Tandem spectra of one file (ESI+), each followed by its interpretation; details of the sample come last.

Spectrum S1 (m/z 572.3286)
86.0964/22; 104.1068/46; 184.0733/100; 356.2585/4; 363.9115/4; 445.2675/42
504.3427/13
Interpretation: By mass alone: 104.1068 C5H14NO+, 86.0964 C5H12N+. Often a marker: 104.1068 (choline); isomers are possible. Elutes at 6.5 min.

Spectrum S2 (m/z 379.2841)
67.0545/34 = C5H7+; 79.0543/27 = C6H7+; 81.0699/40 = C6H9+; 93.0697/31 = C7H9+; 95.0854/39 = C7H11+; 105.0699/34 = C8H9+
107.0854/29 = C8H11+; 119.0854/51 = C9H11+; 121.1012/45 = C9H13+; 131.0851/26 = C10H11+; 133.1012/41 = C10H13+; 147.1168/30 = C11H15+
161.1326/27 = C12H17+; 171.1168/34 = C13H15+; 175.1477/28 = C13H19+; 185.1325/37 = C14H17+; 189.1638/27 = C14H21+; 203.1792/60 = C15H23+
245.2263/36 = C18H29+; 269.2263/79 = C20H29+; 287.2365/100 = C20H31O+ loss of C3H8O3; 379.2843/68 = C23H39O4+ (precursor)
Interpretation: C23H39O4+; most likely C23H38O4 as [M+H]+. No structure assigned. Likely class: Glycerolipids. Confidence 0.99. Elutes at 7.3 min.

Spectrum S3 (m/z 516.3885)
60.0812/5 = C3H10N+; 73.0289/3; 86.0966/4; 104.1070/100 = C5H14NO+; 132.1022/19 = C6H14NO2+; 139.0570/2
165.0269/2; 178.1074/5 = C7H16NO4+; 236.2650/3; 330.6740/3; 516.3909/41 = C28H54NO7+ (precursor)
Interpretation: Tentatively LDGCC 18:1, CCCCCCCCC=CCCCCCCCC(=O)OCC(O)COC(OCC[N+](C)(C)C)C(=O)[O-] or a related isomer (C28H53NO7, [M+H]+). Confidence 0.63. Elutes at 6.7 min.
Structure candidates for C28H53NO7 [M+H]+, most likely first: 0.63 LDGCC 18:1, CCCCCCCCC=CCCCCCCCC(=O)OCC(O)COC(OCC[N+](C)(C)C)C(=O)[O-]; 0.37 other

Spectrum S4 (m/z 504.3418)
86.0964/25 = C5H12N+; 104.1069/100 = C5H14NO+; 146.9816/7 = C2H5NaO4P+; 445.2684/68 = C21H43NaO6P+ loss of C3H9N; 504.3422/12 = C24H52NNaO6P+ (precursor)
Interpretation: A weak lead: LPC O-16:0, C24H52NO6P, [M+Na]+. Confidence 0.64. Elutes at 6.5 min.

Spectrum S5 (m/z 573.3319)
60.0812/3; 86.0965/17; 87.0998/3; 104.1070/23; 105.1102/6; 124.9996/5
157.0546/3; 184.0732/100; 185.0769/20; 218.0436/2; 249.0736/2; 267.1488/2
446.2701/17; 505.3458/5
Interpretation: By mass alone: 104.1070 C5H14NO+, 86.0965 C5H12N+. Often a marker: 104.1070 (choline); isomers are possible. Elutes at 6.5 min.

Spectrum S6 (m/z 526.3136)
57.0340/3; 57.0704/19 = C4H9+; 60.0448/14 = C2H6NO+; 67.0544/2; 69.0698/3; 71.0858/15 = C5H11+
81.0699/8 = C6H9+; 83.0857/5 = C6H11+; 85.1013/12 = C6H13+; 88.0393/71 = C3H6NO2+; 95.0854/11 = C7H11+; 97.1012/7 = C7H13+
98.9842/14 = H4O4P+; 106.0498/34 = C3H8NO3+; 109.1011/7 = C8H13+; 123.1168/4; 155.0103/36 = C3H8O5P+; 173.0209/5 = C3H10O6P+
267.2684/4; 341.3048/100 = C21H41O3+; 354.2998/10 = C21H40NO3+; 421.2711/8 = C21H42O6P+
Interpretation: A weak lead: LPS 18:0, C24H48NO9P, [M+H]+. Confidence 0.70. Elutes at 6.7 min.

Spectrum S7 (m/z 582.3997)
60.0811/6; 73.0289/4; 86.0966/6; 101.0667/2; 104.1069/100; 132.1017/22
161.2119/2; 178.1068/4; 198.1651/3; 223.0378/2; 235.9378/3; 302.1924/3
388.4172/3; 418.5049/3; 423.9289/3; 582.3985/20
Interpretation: By mass alone: 132.1017 C6H14NO2+, 104.1069 C5H14NO+, 86.0966 C5H12N+, 60.0811 C3H10N+. Often a marker: 104.1069 (choline); isomers are possible. Elutes at 6.8 min.

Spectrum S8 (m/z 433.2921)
61.0698/4; 80.9480/40; 83.0576/5; 124.8973/40; 171.9921/6; 251.1616/18 = C13H24NaO3+
317.1477/7; 347.2192/88 = C19H32NaO4+ loss of C5H10O; 415.2808/100 = C24H40NaO4+ loss of H2O; 433.2927/21 = C24H42NaO5+ (precursor)
Interpretation: C24H42NaO5+; most likely C24H42O5 as [M+Na]+. No structure assigned. Confidence 0.80. Elutes at 7.2 min.

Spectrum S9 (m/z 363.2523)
57.0702/18 = C4H9+; 71.0859/5 = C5H11+; 85.0647/10 = C5H9O+; 85.1012/6 = C6H13+; 86.0601/7; 89.0596/41
90.9764/8; 102.9693/6; 121.9221/5; 136.9294/5; 177.1276/8 = C12H17O+; 195.1222/7
258.1234/6; 261.1847/100 = C17H25O2+; 261.2172/8; 287.2943/5; 289.2161/23 = C19H29O2+ loss of C3H6O2; 363.2520/24 = C22H35O4+ (precursor)
Interpretation: Best ion formula, uncertain: C22H35O4+. Confidence 0.65. Elutes at 7.1 min.

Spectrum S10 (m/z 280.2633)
55.0547/22 = C4H7+; 57.0704/25 = C4H9+; 67.0545/39 = C5H7+; 69.0701/58 = C5H9+; 81.0700/77 = C6H9+; 83.0855/58 = C6H11+
93.0699/20 = C7H9+; 95.0855/86 = C7H11+; 97.1011/35 = C7H13+; 109.1011/65 = C8H13+; 121.1011/26 = C9H13+; 123.1168/35 = C9H15+
133.1007/26 = C10H13+; 135.1162/20 = C10H15+; 147.1166/27 = C11H15+; 149.1322/23 = C11H17+; 161.1324/23; 165.1633/25 = C12H21+
175.1481/21; 245.2264/84 = C18H29+ loss of H2O + NH3; 263.2365/90 = C18H31O+ loss of NH3; 280.2634/100 = C18H34NO+ (precursor)
Interpretation: A weak lead: FA 18:2 amide, C18H33NO, [M+H]+. Confidence 0.66. Elutes at 7.3 min.

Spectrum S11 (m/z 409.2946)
81.0699/13 = C6H9+; 89.9115/6; 101.9809/6; 102.9779/5; 135.0801/8 = C9H11O+; 137.0595/100 = C8H9O2+
151.0757/8 = C9H11O2+; 153.1275/8 = C10H17O+; 177.1274/21 = C12H17O+; 179.1063/22 = C11H15O2+; 193.1222/9 = C12H17O2+; 205.1589/15 = C14H21O+
231.9672/6; 297.9403/6; 303.1954/9; 319.2253/9; 347.2582/20 = C22H35O3+ loss of C2H6O2; 375.2892/10
376.0555/7; 376.2967/37; 409.2974/16 = C24H41O5+ (precursor)
Interpretation: C24H41O5+; most likely C24H40O5 as [M+H]+. No structure assigned. Confidence 0.75. Elutes at 6.6 min.

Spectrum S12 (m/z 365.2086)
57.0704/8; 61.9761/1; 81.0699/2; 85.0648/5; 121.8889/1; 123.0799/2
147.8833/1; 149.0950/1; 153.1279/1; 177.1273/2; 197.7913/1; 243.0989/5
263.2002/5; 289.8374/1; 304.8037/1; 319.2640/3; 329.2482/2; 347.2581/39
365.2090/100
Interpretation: Best ion formula, uncertain: C22H30NaO3+. This ion alone may not settle the call. Elutes at 6.6 min.

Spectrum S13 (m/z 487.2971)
57.0703/44 = C4H9+; 263.0467/42 = C13H12O4P+; 319.1092/53 = C17H20O4P+; 375.1718/100 = C21H28O4P+; 431.2339/16 = C25H36O4P+ loss of C4H8
Interpretation: Tentatively CC(C)(C)c1cc2c(c(C(C)(C)C)c1)OP(=O)(O)Oc1c(cc(C(C)(C)C)cc1C(C)(C)C)C2 (C29H43O4P, [M+H]+). Likely class: Organic phosphoric acids and derivatives. Confidence 0.53. Elutes at 7.3 min.
Structure candidates for C29H43O4P [M+H]+, most likely first: 0.53 CC(C)(C)c1cc2c(c(C(C)(C)C)c1)OP(=O)(O)Oc1c(cc(C(C)(C)C)cc1C(C)(C)C)C2; 0.04 CC(C)(C)c1ccc2c(C(C)(C)C)c1Cc1c(C(C)(C)C)ccc(c1C(C)(C)C)OP(=O)(O)O2; 0.04 COP1(=O)Oc2c(cc(C(C)(C)C)cc2C(C)(C)C)-c2cc(C(C)(C)C)cc(C(C)(C)C)c2O1; 0.04 CC(C)(C)c1cc2c(c(C(C)(C)C)c1)Cc1c(cc(C(C)(C)C)cc1C(C)(C)C)OP(=O)(O)O2; 0.35 other

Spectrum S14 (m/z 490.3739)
86.0970/5 = C5H12N+; 104.1069/100 = C5H14NO+; 132.1018/15 = C6H14NO2+; 218.1060/5; 450.0649/5; 475.9791/5
490.3729/39 = C26H52NO7+ (precursor)
Interpretation: [M+H]+ of C26H51NO7; probably LDGCC 16:0, CCCCCCCCCCCCCCCC(=O)OCC(O)COC(OCC[N+](C)(C)C)C(=O)[O-] or a near isomer. Confidence 0.83. Elutes at 6.9 min.
Structure candidates for C26H51NO7 [M+H]+, most likely first: 0.83 LDGCC 16:0, CCCCCCCCCCCCCCCC(=O)OCC(O)COC(OCC[N+](C)(C)C)C(=O)[O-]; 0.17 other

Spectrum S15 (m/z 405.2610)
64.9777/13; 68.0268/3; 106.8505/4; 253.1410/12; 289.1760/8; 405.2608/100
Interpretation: Best ion formula, uncertain: C22H38NaO5+. Elutes at 7.1 min.

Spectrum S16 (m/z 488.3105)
86.0602/2; 120.9662/7; 145.1013/3; 145.9980/6 = C2H6NNaO3P+; 176.9921/40 = C3H7NaO5P+; 195.0027/6 = C3H9NaO6P+
427.2577/10 = C21H41NaO5P+ loss of C2H7NO; 445.2686/100 = C21H43NaO6P+ loss of C2H5N; 488.3090/11 = C23H48NNaO6P+ (precursor)
Interpretation: Probably LPE O-18:1, C23H48NO6P, as [M+Na]+. Confidence 0.72. Elutes at 7.1 min.

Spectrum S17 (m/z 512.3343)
57.0339/17 = C3H5O+; 57.0703/36 = C4H9+; 59.0496/3; 60.0448/33 = C2H6NO+; 69.0701/3; 71.0858/37 = C5H11+
75.0443/79 = C3H7O2+; 83.0856/3; 85.1012/26 = C6H13+; 88.0393/62 = C3H6NO2+; 97.1012/6 = C7H13+; 98.9841/46 = H4O4P+
99.1167/2; 106.0498/100 = C3H8NO3+; 111.1168/4; 155.0102/29 = C3H8O5P+; 173.0209/10 = C3H10O6P+; 186.0159/5 = C3H9NO6P+
327.3254/11 = C21H43O2+; 407.2919/6 = C21H44O5P+; 425.3019/13 = C21H46O6P+ loss of C3H5NO2
Interpretation: Probably LPS O-18:0, C24H50NO8P, as [M+H]+. Confidence 0.76. Elutes at 6.9 min.

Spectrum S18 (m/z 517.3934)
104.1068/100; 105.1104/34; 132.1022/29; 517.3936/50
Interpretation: Tentatively LDGCC 18:1, CCCCCCCCC=CCCCCCCCC(=O)OCC(O)COC(OCC[N+](C)(C)C)C(=O)[O-] or a related isomer (C28H53NO7, [M+H]+). The selected precursor is its M+1 isotope peak. Confidence 0.57. Elutes at 6.7 min.

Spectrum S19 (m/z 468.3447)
57.0339/11 = C3H5O+; 57.0703/19 = C4H9+; 62.0604/100 = C2H8NO+; 71.0857/21 = C5H11+; 75.0443/49 = C3H7O2+; 84.0807/9 = C5H10N+
85.1011/14 = C6H13+; 97.1012/4 = C7H13+; 98.9841/24 = H4O4P+; 124.0163/4; 142.0262/7 = C2H9NO4P+; 155.0101/12 = C3H8O5P+
173.0205/7 = C3H10O6P+; 294.3145/19 = C20H40N+; 295.3191/13; 296.3220/39; 312.3254/7 = C20H42NO+; 313.3289/6
314.3336/15; 327.3249/10 = C21H43O2+; 425.3016/14 = C21H46O6P+ loss of C2H5N; 450.3269/8
Interpretation: A weak lead: LPE O-18:0, C23H50NO6P, [M+H]+. Confidence 0.69. Elutes at 7.0 min.

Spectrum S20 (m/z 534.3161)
110.0212/6 = C3H5NNaO2+; 120.9661/23; 127.8425/4; 127.9881/3; 189.9868/9 = C3H6NNaO5P+; 207.9966/8
313.1514/4; 367.3187/16 = C21H44NaO3+; 370.7597/5; 426.4598/5; 429.2740/31 = C21H43NaO5P+; 447.2845/100 = C21H45NaO6P+ loss of C3H5NO2
534.3162/32 = C24H50NNaO8P+ (precursor)
Interpretation: Probably LPS O-18:0, C24H50NO8P, as [M+Na]+. Confidence 0.79. Elutes at 6.9 min.

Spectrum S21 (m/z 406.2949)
55.0547/7 = C4H7+; 67.0546/13 = C5H7+; 69.0702/10 = C5H9+; 79.0545/7 = C6H7+; 81.0701/14 = C6H9+; 83.0492/7 = C5H7O+
83.0856/7 = C6H11+; 91.0542/6 = C7H7+; 93.0699/9 = C7H9+; 94.0650/7 = C6H8N+; 95.0856/16 = C7H11+; 119.0855/6 = C9H11+
121.1011/6 = C9H13+; 156.0653/12 = C7H10NO3+; 168.0658/10 = C8H10NO3+; 182.0809/7 = C9H12NO3+; 208.0959/9 = C11H14NO3+; 221.1045/7
262.2528/15 = C18H32N+; 376.2852/32 = C23H38NO3+ loss of CH2O; 388.2856/100; 406.2958/38 = C24H40NO4+ (precursor)
Interpretation: The ion is C24H40NO4+. Confidence 0.94. Elutes at 6.6 min.

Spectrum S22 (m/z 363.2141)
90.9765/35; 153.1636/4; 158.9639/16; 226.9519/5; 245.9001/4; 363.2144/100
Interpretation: Best ion formula, uncertain: C19H32NaO5+. This scan alone may not settle the call. Elutes at 6.9 min.

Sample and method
Source given for the study: environmental samples
Acquired on: Q Exactive
Study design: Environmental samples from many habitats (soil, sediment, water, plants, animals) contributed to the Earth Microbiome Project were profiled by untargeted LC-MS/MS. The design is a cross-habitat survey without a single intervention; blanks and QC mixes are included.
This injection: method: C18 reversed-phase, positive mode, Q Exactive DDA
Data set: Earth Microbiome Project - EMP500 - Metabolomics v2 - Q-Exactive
